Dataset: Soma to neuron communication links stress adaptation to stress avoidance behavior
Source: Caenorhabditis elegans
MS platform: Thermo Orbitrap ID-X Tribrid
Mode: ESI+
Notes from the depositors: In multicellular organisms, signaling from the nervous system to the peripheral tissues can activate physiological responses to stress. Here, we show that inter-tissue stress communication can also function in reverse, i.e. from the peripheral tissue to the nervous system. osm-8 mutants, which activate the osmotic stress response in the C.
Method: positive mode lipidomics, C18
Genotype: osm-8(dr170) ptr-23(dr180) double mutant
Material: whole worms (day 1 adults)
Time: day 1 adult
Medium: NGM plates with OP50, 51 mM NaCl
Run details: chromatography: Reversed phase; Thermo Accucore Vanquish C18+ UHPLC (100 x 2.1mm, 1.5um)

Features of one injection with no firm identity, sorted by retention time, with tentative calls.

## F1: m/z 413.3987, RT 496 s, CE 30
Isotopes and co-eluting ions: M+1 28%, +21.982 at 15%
57.0697  32 [C4H9+] / 59.0604  52 / 88.1123  48 / 97.1013  34 [C7H13+] / 98.1043  47 / 111.1163  28 [C8H15+] / 119.0857  100 [C9H11+] / 200.7889  28
Call: C26H53O3+; most likely C26H52O3 as [M+H]+. No structure assigned. A better scan would help confirm this. Confidence 0.91.

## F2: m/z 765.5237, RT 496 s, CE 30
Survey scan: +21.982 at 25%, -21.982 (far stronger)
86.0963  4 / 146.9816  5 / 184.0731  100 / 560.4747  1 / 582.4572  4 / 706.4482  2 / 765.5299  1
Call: The ion is C41H76NNaO8P+. Likely class: Glycerophospholipids. What was isolated is the M+1 isotope of that ion. Confidence 0.95.

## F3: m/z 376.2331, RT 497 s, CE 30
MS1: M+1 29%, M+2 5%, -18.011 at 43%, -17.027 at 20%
59.0603  55 / 71.0750  43 / 88.1121  100 [C5H14N+] / 99.0438  53 [C5H7O2+] / 115.0746  51 [C6H11O2+] / 121.1014  41 [C9H13+] / 243.8934  46 / 263.1625  47
Call: Tentative composition C18H34NO7+. A better scan would help confirm this. Confidence 0.89.

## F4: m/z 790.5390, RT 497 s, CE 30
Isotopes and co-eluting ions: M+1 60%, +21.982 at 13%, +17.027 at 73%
87.0117  7 / 91.0540  9 [C7H7+] / 93.0699  11 [C7H9+] / 95.0856  22 [C7H11+] / 105.0693  10 [C8H9+] / 107.0856  12 [C8H11+] / 109.1016  13 [C8H13+] / 119.0854  13 [C9H11+] / 121.1012  8 [C9H13+] / 123.1172  13 [C9H15+] / 131.0850  10 [C10H11+] / 135.1165  8 [C10H15+] / 146.9818  13 / 149.1328  7 [C11H17+] / 159.1178  9 / 170.0577  52 [C4H13NO4P+] / 184.0732  100 [C5H15NO4P+] / 337.2742  43 / 607.4602  11 [C39H61NO4+•] / 621.4874  76 [C41H65O4+] / 622.4849  11
Call: C45H77NO8P+; most likely C45H76NO8P as [M+H]+. No structure assigned. Likely class: Glycerophospholipids. Confidence 0.99.
Structure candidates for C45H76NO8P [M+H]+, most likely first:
  CCC=CCC=CCC=CCC=CCC=CCCCC(=O)OC(COC(=O)CCCCCCCC=CCC=CCCCCC)COP(=O)(O)OCCN(C)C (0.22)
  CCC=CCC=CCC=CCC=CCC=CCCCC(=O)OCC(COP(=O)(O)OCCN(C)C)OC(=O)CCCCCCCC=CCC=CCCCCC (0.17)
  something else (0.61)

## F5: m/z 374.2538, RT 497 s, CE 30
59.0604  65 / 74.0963  82 [C4H12N+] / 88.1119  100 [C5H14N+] / 169.0862  80 [C9H13O3+] / 315.9139  58
Call: Tentative composition C19H36NO6+. A better scan would help confirm this. Confidence 0.83. The spectrum may be mixed.

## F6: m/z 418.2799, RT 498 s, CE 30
59.0603  100 / 88.1119  98 [C5H14N+] / 102.0105  86 / 106.9317  90 / 123.0804  93 [C8H11O+] / 223.8867  78
Call: Tentative composition C21H40NO7+. A better scan would help confirm this. Confidence 0.83. The spectrum may be mixed.

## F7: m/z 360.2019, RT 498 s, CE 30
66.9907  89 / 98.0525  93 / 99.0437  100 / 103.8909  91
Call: The ion is C17H30NO7+. This ion alone may not settle the call. Much of the strong signal is not assigned to this ion. The spectrum may be mixed.

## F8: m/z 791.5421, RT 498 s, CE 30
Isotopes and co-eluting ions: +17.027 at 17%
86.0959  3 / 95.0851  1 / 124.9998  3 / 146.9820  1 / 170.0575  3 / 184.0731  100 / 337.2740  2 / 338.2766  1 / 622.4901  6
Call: Tentatively CCC=CCC=CCC=CCCCCCCCC(=O)OCC(COP(=O)(O)OCCN(C)C)OC(=O)CCCC=CCC=CCC=CCC=CCCCCC or a related isomer (C45H76NO8P, [M+H]+). Likely class: Glycerophospholipids. What was isolated is the M+1 isotope of that ion. Confidence 0.52.

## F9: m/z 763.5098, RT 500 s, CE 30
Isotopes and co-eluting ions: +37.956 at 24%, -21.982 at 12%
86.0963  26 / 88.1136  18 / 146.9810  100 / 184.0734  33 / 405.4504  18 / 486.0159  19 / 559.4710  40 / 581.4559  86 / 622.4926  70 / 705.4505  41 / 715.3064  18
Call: The ion is C43H73NO8P+. What was isolated is the M+1 isotope of that ion.

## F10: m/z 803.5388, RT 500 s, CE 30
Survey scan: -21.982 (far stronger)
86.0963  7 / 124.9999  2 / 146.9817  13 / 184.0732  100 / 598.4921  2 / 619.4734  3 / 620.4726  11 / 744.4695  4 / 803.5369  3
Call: The ion is C44H78NNaO8P+. Likely class: Glycerophospholipids. What was isolated is the M+1 isotope of that ion. Confidence 0.97.

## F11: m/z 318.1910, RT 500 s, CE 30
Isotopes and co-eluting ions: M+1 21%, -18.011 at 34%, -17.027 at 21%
95.0862  48 [C7H11+] / 97.0648  100 [C6H9O+] / 99.0441  95 [C5H7O2+] / 115.0752  68 [C6H11O2+] / 157.0865  48 [C8H13O3+] / 172.1401  33 / 175.0416  37 / 215.1390  31 / 280.0469  32
Call: The ion is C15H28NO6+. A better scan would help confirm this. Confidence 0.91.

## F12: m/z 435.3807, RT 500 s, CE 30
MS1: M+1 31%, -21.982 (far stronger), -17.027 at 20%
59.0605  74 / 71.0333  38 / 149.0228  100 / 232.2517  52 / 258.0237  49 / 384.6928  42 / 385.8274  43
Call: Tentative composition C26H52NaO3+. This ion alone may not settle the call. Much of the strong signal is not assigned to this ion.

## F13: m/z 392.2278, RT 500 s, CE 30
57.0699  11 [C4H9+] / 57.0847  4 / 71.0855  12 [C5H11+] / 88.1121  14 [C5H14N+] / 97.0644  10 [C6H9O+] / 101.0594  5 [C5H9O2+] / 149.0230  100 [C8H5O3+] / 150.0265  43 / 167.0341  9 [C8H7O4+] / 171.1758  4 / 173.9026  5
Call: Tentative composition C18H34NO8+. This ion alone may not settle the call. Confidence 0.81. The spectrum may be mixed.

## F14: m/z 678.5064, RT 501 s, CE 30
184.0732  100 [C5H15NO4P+] / 245.1528  10 [C16H21O2+] / 284.2305  7 / 355.2634  93 [C24H35O2+]
Call: Tentatively the lipid PC 28:0 (C36H72NO8P, [M+H]+). Confidence 0.65. The spectrum may be mixed.

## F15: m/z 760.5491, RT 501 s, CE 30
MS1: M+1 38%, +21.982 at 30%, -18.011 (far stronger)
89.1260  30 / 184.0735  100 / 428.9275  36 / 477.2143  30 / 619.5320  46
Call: Tentative composition C41H79NO9P+.

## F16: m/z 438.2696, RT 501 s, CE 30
89.0598  100 [C4H9O2+] / 133.0855  94 [C6H13O3+] / 239.1493  63 [C10H23O6+] / 380.7758  44
Call: Tentative composition C20H40NO9+. The call may need more than this one scan. Confidence 0.79. The spectrum may be mixed.

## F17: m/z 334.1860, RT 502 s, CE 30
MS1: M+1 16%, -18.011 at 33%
97.0645  100 [C6H9O+] / 99.0439  21 [C5H7O2+] / 101.0599  29 [C5H9O2+] / 109.0646  22 [C7H9O+] / 113.0600  35 [C6H9O2+] / 236.8765  22
Call: C15H28NO7+; most likely C15H24O7 as [M+NH4]+. No structure assigned. Confidence 0.77.

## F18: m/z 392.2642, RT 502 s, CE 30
57.0698  13 [C4H9+] / 71.0855  14 [C5H11+] / 88.1121  13 [C5H14N+] / 97.0645  9 [C6H9O+] / 113.0597  10 [C6H9O2+] / 149.0231  100 [C8H5O3+] / 150.0261  33 / 167.0343  17 [C8H7O4+] / 168.0367  10 / 186.1595  6 / 376.6942  5
Call: Tentative composition C19H38NO7+. This ion alone may not settle the call. Confidence 0.78. The spectrum may be mixed.

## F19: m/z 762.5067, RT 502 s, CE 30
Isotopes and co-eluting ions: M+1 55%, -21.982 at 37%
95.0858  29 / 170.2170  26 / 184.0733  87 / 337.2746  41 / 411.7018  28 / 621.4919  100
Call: The ion is C43H73NO8P+.

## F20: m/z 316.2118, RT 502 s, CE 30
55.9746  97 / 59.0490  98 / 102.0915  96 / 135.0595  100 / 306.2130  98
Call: Tentative composition C16H30NO5+. A better scan would help confirm this. Much of the strong signal is not assigned to this ion. The spectrum may be mixed.

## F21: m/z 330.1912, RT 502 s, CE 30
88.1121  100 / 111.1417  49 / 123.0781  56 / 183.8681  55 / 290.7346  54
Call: Tentative composition C16H28NO6+. A better scan would help confirm this. Much of the strong signal is not assigned to this ion. The spectrum may be mixed.

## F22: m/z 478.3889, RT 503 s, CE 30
88.1117  100 [C5H14N+] / 149.9083  17 / 154.9655  17 / 242.1746  18 [C13H24NO3+]
Call: Tentative composition C29H52NO4+. Likely class: Steroids and steroid derivatives. Confidence 0.79. The spectrum may be mixed.
